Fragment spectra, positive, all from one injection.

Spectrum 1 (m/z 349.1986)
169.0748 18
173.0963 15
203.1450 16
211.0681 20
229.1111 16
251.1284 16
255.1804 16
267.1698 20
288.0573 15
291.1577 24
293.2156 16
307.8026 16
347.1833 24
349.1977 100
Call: Tentative composition C18H30NaO5+. Another ion of the same compound would help confirm this. Some main peaks are unassigned, so the spectrum may be mixed. Observed at 250 s.

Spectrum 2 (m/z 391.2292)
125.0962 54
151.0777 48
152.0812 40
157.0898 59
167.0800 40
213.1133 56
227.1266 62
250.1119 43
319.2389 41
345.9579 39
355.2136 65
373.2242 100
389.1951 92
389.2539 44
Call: Tentative composition C20H33F2O5+. This scan alone may not settle the call. Observed at 250 s.

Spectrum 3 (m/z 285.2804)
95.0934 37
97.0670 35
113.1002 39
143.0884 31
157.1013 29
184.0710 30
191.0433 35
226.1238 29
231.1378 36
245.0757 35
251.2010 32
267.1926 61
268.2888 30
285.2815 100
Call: No confident match or formula. Observed at 265 s.

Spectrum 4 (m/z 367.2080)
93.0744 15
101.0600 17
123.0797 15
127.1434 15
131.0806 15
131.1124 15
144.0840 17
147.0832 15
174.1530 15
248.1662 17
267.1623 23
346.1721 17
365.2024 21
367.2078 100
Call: Tentative composition C18H32NaO6+. This scan alone may not settle the call. Some main peaks are unassigned, so the spectrum may be mixed. Observed at 246 s.

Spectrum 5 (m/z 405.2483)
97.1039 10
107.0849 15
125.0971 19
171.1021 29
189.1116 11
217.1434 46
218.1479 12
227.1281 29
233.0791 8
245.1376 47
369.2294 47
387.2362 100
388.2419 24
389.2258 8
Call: Tentative composition C20H37O8+. Observed at 262 s.
Peak assignments: 107.0849 C8H11+; 125.0971 C8H13O+; 171.1021 C9H15O3+; 189.1116 C9H17O4+; 217.1434 C11H21O4+; 227.1281 C12H19O4+; 245.1376 C12H21O5+; 369.2294 C20H33O6+; 387.2362 C20H35O7+

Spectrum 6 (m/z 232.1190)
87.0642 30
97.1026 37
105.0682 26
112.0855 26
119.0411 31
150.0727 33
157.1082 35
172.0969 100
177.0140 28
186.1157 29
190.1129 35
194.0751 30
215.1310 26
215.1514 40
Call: Tentative composition C10H18NO5+. Some main peaks are unassigned, so the spectrum may be mixed. Observed at 260 s.

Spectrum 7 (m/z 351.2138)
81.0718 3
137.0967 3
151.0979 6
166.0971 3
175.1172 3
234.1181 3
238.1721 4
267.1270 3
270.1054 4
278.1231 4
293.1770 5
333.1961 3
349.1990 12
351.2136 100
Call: Tentative composition C18H32NaO5+. Another ion of the same compound would help confirm this. Observed at 245 s.

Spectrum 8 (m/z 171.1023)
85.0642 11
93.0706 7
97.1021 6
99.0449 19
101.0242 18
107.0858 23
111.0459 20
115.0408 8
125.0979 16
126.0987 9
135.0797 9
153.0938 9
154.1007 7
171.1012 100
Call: Ion formula C9H15O3+; adduct and structure open. This scan alone may not settle the call. Observed at 254 s.

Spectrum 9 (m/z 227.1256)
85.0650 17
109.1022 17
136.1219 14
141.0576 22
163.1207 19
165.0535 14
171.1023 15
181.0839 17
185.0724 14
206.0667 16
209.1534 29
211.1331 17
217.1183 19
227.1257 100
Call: Mass differences fit C2H6O to 181.0839. Low-mass fragments fit 171.1023 C9H15O3+. Observed at 254 s.

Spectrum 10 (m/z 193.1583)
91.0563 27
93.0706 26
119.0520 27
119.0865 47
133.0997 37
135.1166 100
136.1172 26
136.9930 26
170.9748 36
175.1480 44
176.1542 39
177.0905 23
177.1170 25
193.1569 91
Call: Mass differences fit H2O to 175.1480. Formula candidates: C13H21O+ (26% of fragment height). Under C13H21O+: fragments: 175.1480 C13H19+, 135.1166 C10H15+, 119.0865 C9H11+, 93.0706 C7H9+. Observed at 246 s.

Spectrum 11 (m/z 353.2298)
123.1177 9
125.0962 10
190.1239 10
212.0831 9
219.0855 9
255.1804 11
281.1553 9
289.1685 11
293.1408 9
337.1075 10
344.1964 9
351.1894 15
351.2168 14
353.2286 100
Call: Tentative composition C18H34NaO5+. Another ion of the same compound would help confirm this. Observed at 264 s.

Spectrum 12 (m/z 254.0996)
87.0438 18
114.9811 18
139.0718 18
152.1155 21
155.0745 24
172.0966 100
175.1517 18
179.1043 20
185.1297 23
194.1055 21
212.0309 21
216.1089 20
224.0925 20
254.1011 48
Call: Low-mass fragments fit 87.0438 C4H7O2+. Observed at 261 s.

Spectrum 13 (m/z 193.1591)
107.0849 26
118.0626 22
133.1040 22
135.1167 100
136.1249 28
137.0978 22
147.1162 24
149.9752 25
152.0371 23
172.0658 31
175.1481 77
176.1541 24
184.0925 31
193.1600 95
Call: Ion formula C13H21O+; adduct and structure open. Observed at 248 s.

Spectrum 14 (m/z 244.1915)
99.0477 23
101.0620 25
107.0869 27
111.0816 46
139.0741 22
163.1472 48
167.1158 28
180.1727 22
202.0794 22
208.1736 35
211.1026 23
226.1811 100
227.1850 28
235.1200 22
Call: Ion formula C13H26NO3+; adduct and structure open. Some main peaks are unassigned, so the spectrum may be mixed. Observed at 257 s.

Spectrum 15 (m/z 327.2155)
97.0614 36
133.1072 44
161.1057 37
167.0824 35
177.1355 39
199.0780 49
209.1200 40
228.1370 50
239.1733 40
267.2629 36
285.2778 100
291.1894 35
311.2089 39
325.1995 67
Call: Tentative composition C18H31O5+. This scan alone may not settle the call. Some main peaks are unassigned, so the spectrum may be mixed. Observed at 246 s.

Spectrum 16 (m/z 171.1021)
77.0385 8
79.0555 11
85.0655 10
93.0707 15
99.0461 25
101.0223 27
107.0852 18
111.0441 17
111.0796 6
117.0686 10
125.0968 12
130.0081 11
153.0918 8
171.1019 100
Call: Ion C9H15O3+, likely [M+H]+ of C9H14O3; structure open. Observed at 252 s.

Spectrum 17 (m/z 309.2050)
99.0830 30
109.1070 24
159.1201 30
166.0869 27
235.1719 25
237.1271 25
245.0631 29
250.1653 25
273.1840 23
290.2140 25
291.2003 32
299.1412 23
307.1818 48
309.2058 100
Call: Tentative composition C18H29O4+. This scan alone may not settle the call. Some main peaks are unassigned, so the spectrum may be mixed. Observed at 254 s.

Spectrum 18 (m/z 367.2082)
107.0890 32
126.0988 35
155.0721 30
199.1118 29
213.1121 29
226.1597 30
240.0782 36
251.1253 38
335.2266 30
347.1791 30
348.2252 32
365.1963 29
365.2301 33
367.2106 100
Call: Tentative composition C18H32NaO6+. This scan alone may not settle the call. Some main peaks are unassigned, so the spectrum may be mixed. Observed at 252 s.

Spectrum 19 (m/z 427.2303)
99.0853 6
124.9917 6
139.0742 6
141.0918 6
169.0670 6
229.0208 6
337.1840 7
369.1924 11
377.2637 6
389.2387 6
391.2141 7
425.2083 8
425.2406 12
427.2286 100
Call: Ion formula C20H36NaO8+; adduct and structure open. Another ion of the same compound would help confirm this. Observed at 262 s.

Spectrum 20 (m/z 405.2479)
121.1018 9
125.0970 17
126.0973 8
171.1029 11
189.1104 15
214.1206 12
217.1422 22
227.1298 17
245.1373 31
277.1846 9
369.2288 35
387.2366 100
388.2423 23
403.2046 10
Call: Tentative composition C20H37O8+. Observed at 264 s.
Peak assignments: 121.1018 C9H13+; 125.0970 C8H13O+; 217.1422 C11H21O4+; 245.1373 C12H21O5+; 369.2288 C20H33O6+; 387.2366 C20H35O7+

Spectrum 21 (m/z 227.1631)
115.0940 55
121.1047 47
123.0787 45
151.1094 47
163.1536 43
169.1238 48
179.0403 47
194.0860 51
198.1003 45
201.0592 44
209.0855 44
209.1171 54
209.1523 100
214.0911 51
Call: Ion formula C13H23O3+; adduct and structure open. This scan alone may not settle the call. Some main peaks are unassigned, so the spectrum may be mixed. Observed at 246 s.

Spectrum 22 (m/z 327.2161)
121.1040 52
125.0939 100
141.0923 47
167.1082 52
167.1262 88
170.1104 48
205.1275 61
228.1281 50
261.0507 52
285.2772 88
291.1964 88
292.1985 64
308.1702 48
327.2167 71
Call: Tentative composition C18H31O5+. This scan alone may not settle the call. Some main peaks are unassigned, so the spectrum may be mixed. Observed at 263 s.

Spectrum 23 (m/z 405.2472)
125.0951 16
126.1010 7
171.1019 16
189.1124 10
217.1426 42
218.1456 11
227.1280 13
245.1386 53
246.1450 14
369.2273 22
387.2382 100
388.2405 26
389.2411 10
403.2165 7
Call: Tentative composition C20H37O8+. Observed at 261 s.
Peak assignments: 125.0951 C8H13O+; 171.1019 C9H15O3+; 189.1124 C9H17O4+; 217.1426 C11H21O4+; 227.1280 C12H19O4+; 245.1386 C12H21O5+; 369.2273 C20H33O6+; 387.2382 C20H35O7+

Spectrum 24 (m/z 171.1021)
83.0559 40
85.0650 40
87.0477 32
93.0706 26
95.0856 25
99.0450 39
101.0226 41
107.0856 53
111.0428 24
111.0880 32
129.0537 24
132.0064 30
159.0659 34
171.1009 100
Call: Ion C9H15O3+, likely [M+H]+ of C9H14O3; structure open. Observed at 251 s.

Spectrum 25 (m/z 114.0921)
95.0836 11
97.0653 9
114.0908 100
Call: Ion formula C6H12NO+; adduct and structure open. This scan alone may not settle the call. Observed at 247 s.

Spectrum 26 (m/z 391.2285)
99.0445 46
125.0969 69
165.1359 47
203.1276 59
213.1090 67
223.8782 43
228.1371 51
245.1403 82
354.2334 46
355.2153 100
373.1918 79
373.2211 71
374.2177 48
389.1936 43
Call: Tentative composition C20H33F2O5+. This scan alone may not settle the call. Observed at 248 s.

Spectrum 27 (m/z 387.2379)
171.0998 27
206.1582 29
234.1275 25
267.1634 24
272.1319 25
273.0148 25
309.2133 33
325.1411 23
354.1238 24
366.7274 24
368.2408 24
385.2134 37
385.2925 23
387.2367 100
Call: Tentative composition C20H35O7+. This scan alone may not settle the call. Some main peaks are unassigned, so the spectrum may be mixed. Observed at 264 s.

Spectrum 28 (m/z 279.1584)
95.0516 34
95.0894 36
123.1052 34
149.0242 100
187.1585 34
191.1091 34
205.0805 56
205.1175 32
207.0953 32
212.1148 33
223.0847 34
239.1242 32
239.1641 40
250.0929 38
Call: Tentative composition C16H23O4+. This scan alone may not settle the call. Some main peaks are unassigned, so the spectrum may be mixed. Observed at 245 s.

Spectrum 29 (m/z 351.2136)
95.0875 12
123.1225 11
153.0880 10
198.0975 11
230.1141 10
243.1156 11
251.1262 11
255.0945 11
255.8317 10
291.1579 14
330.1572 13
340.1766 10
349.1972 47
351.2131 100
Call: Tentative composition C18H32NaO5+. Another ion of the same compound would help confirm this. Observed at 247 s.

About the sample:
Sample origin: Homo sapiens
MS platform: maXis
Preparation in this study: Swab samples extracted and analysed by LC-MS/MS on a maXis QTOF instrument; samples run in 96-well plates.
Material: skin of right hand
Data set: Amazon skin and environmental samples
